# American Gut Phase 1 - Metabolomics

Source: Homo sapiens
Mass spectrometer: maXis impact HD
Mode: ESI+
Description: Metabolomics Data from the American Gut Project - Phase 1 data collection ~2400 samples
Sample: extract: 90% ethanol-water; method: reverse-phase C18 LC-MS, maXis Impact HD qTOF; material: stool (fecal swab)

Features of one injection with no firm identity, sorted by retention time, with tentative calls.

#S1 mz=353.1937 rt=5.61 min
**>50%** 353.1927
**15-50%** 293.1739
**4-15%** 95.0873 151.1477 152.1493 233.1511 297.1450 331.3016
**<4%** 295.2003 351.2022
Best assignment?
Best ion formula, uncertain: C17H30NaO6+.

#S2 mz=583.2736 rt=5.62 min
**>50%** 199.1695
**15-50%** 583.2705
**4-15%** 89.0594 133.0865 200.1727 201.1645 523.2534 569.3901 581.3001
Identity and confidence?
Best ion formula, uncertain: C27H44NaO12+. (p = 0.58).
Peaks: 89.0594: C4H9O2+; 133.0865: C6H13O3+; 199.1695: C12H23O2+; 201.1645: C15H21+; 583.2705: C27H44NaO12+ precursor

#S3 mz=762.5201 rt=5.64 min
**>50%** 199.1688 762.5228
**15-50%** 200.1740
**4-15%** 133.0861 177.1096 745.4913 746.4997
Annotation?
Likely CCCCCCCCCC(=O)OCCOCCOCCOCCOCCOCCOCCOCCOCCOCCOCCOCCOCCO (C36H72O15, [M+NH4]+). Likely class: Fatty Acyls. (p = 0.73).
Peaks: 133.0861: C6H13O3+ (piece *CCOCCOCCO); 199.1688: C12H23O2+ (piece *CCOC(=O)CCCCCCCCC); 745.4913: C36H73O15+ (loss of NH3); 762.5228: C36H76NO15+ precursor
Candidates for C36H72O15 [M+NH4]+, with the chance of each: CCCCCCCCCC(=O)OCCOCCOCCOCCOCCOCCOCCOCCOCCOCCOCCOCCOCCO (0.73); none of these (0.27)

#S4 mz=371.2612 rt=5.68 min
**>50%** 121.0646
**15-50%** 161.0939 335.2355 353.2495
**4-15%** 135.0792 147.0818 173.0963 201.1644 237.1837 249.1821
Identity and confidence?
Best ion formula, uncertain: C24H35O3+. (p = 0.80).
Peaks: 121.0646: C8H9O+; 135.0792: C9H11O+; 173.0963: C12H13O+; 201.1644: C15H21+; 237.1837: C15H25O2+; 335.2355: C24H31O+ (loss of 2 H2O)

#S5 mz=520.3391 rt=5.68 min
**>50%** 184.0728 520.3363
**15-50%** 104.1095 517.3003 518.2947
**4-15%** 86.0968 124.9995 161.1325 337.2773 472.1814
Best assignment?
C26H51NO7P+; most likely C26H50NO7P as [M+H]+. No structure assigned. Likely class: Glycerophospholipids. (p = 0.86).
Peaks: 86.0968: C5H12N+; 124.9995: C2H6O4P+; 161.1325: C12H17+; 184.0728: C5H15NO4P+; 337.2773: C24H35N+•; 520.3363: C26H51NO7P+ precursor

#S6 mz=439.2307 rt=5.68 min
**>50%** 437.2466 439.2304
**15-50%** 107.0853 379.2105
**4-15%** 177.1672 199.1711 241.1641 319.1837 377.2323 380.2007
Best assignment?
Best ion formula, uncertain: C21H36NaO8+. A better scan would help confirm this.

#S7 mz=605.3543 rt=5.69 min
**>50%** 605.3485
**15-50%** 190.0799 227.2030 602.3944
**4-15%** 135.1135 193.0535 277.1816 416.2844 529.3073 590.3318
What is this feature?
Best ion formula, uncertain: C28H54NaO12+. A better scan would help confirm this.

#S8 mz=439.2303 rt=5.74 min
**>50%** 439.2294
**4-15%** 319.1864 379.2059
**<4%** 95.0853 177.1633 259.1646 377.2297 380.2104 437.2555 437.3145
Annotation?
Best ion formula, uncertain: C21H36NaO8+.

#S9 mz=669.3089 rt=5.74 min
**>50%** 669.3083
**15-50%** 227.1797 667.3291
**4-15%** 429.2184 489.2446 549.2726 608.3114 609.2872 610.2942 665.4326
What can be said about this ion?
The ion is C31H50NaO14+. A better scan would help confirm this. (p = 0.91).
Peaks: 227.1797: C17H23+; 489.2446: C25H38NaO8+; 609.2872: C29H46NaO12+ (loss of C2H4O2); 669.3083: C31H50NaO14+ precursor

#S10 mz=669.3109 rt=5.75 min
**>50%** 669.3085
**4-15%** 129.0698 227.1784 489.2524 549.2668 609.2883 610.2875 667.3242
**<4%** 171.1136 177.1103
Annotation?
Best ion formula, uncertain: C31H50NaO14+. (p = 0.57).
Peaks: 129.0698: C10H9+; 227.1784: C17H23+; 489.2524: C20H41O13+; 669.3085: C31H50NaO14+ precursor

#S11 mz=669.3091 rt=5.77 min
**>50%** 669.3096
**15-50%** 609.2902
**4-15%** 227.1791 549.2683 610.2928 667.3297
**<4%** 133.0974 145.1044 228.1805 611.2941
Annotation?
Best ion formula, uncertain: C31H50NaO14+. (p = 0.71).
Peaks: 227.1791: C17H23+; 669.3096: C31H50NaO14+ precursor

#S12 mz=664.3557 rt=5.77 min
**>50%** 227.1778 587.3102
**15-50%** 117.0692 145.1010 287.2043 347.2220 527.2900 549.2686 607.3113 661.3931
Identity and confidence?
Best ion formula, uncertain: C31H54NO14+. A better scan would help confirm this. (p = 0.73).
Peaks: 117.0692: C9H9+; 145.1010: C11H13+; 227.1778: C17H23+; 347.2220: C21H31O4+; 549.2686: C29H41O10+

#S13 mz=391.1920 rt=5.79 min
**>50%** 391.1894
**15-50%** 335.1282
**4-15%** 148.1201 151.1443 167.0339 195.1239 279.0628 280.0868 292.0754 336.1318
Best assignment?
Best ion formula, uncertain: C25H27O4+.

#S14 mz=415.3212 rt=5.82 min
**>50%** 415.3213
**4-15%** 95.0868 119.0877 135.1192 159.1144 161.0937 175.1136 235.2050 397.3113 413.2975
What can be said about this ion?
The ion is C27H43O3+.

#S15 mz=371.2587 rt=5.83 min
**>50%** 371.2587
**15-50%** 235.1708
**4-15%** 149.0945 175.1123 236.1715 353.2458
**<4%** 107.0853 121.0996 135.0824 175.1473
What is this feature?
The ion is C24H35O3+.

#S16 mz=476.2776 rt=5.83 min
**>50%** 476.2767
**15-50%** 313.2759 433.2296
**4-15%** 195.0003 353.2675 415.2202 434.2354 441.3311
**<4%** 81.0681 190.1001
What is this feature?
A weak lead: LPE 16:0, C21H44NO7P, [M+Na]+. A better scan would help confirm this. (p = 0.67).
Peaks: 415.2202: C19H37NaO6P+ (loss of C2H7NO); 433.2296: C19H39NaO7P+ (loss of C2H5N); 476.2767: C21H44NNaO7P+ precursor

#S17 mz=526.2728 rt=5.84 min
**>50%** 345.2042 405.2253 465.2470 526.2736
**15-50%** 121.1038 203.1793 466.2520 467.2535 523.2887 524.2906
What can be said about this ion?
No confident match or formula.

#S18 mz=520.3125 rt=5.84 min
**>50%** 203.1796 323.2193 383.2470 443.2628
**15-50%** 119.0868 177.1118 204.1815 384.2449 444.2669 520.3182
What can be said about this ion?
The ion is C25H46NO10+. A better scan would help confirm this.

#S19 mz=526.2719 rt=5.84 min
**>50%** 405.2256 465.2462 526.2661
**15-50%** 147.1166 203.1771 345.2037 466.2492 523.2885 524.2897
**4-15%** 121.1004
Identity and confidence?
By mass alone: 147.1166 C11H15+, 121.1004 C9H13+.

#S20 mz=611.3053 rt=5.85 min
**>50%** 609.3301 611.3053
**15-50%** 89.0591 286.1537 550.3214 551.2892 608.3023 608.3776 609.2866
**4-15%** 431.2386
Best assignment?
Best ion formula, uncertain: C29H48NaO12+. A better scan would help confirm this.

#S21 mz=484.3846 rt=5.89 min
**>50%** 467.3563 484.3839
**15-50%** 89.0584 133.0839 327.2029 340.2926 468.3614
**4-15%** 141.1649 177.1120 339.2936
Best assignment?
Best ion formula, uncertain: C24H54NO8+. A better scan would help confirm this.

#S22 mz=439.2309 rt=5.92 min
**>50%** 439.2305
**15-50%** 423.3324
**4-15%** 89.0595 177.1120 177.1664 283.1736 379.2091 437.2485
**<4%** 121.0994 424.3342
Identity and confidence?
C21H36NaO8+; most likely C21H36O8 as [M+Na]+. No structure assigned.

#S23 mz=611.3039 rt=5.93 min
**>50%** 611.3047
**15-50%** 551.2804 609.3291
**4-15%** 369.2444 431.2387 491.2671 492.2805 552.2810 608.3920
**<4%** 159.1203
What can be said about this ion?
Best ion formula, uncertain: C29H48NaO12+. A better scan would help confirm this.

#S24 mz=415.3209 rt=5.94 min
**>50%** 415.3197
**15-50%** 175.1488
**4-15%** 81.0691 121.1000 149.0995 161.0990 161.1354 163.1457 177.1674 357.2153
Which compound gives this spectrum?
Best ion formula, uncertain: C27H43O3+.

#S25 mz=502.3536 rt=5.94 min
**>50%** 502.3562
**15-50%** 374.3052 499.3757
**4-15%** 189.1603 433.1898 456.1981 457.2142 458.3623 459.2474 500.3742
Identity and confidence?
Losses from the precursor: CO2 to 458.3623.

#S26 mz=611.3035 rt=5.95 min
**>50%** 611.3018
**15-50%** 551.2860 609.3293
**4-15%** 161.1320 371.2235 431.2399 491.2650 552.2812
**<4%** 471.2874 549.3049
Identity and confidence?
Best ion formula, uncertain: C29H48NaO12+. A better scan would help confirm this. (p = 0.86).
Peaks: 161.1320: C12H17+; 431.2399: C23H36NaO6+; 491.2650: C27H39O8+; 549.3049: C28H46NaO9+ (loss of CH2O3); 551.2860: C29H43O10+ (loss of H5NaO2); 611.3018: C29H48NaO12+ precursor

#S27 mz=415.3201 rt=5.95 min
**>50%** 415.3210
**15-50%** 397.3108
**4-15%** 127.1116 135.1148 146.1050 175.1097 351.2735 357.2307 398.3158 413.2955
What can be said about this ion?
The ion is C27H43O3+.

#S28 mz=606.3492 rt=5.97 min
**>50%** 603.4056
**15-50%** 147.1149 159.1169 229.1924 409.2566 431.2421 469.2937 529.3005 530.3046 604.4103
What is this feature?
Best ion formula, uncertain: C29H52NO12+. A better scan would help confirm this. Much of the strong signal is not assigned to this ion.

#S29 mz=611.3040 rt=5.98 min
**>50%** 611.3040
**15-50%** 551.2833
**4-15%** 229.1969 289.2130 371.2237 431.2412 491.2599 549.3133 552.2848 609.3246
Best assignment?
Best ion formula, uncertain: C29H48NaO12+. A better scan would help confirm this. (p = 0.80).
Peaks: 289.2130: C17H30NaO2+; 431.2412: C23H36NaO6+; 611.3040: C29H48NaO12+ precursor

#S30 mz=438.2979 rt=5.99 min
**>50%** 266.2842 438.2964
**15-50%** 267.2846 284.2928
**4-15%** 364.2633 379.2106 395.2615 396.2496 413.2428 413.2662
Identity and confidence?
A weak lead: LPE O-16:1, C21H44NO6P, [M+H]+. (p = 0.58).
Peaks: 266.2842: C18H36N+; 284.2928: C18H38NO+; 396.2496: C18H39NO6P+ (loss of C3H6); 438.2964: C21H45NO6P+ precursor
